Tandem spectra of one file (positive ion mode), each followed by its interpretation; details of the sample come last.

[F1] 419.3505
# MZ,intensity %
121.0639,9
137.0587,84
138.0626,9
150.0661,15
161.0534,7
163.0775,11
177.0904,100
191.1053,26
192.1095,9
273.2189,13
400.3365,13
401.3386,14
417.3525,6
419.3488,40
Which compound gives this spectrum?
Mass differences fit H2O to 401.3386. Assigned ions: 401.3386 C27H45O2+, 273.2189 C19H29O+, 191.1053 C12H15O2+, 177.0904 C11H13O2+, 137.0587 C8H9O2+, 121.0639 C8H9O+. Ion C27H47O3+, likely [M+H]+ of C27H46O3; structure open. RT = 7.7 min.
Ranked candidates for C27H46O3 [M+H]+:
  Cc1cc(O)cc2c1OC(C)(CCCC(C)CCCC(C)CCCC(C)CO)CC2: 0.30
  none of these: 0.70

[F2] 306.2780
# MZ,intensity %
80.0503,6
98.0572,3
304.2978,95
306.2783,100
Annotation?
Ion formula probably C20H36NO+. Another ion of the same compound would help confirm this. RT = 7.7 min

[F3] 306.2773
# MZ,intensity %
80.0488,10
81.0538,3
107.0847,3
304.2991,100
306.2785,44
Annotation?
Ion formula probably C18H37NNaO+. Another ion of the same compound would help confirm this. Some main peaks are unassigned, so the spectrum may be mixed. RT = 7.7 min

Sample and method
Sample origin: Homo sapiens
Acquired on: maXis
Study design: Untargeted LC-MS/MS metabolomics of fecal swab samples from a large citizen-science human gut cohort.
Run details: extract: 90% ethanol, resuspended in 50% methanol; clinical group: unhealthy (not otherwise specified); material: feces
Study: AmericanGut3K dataset
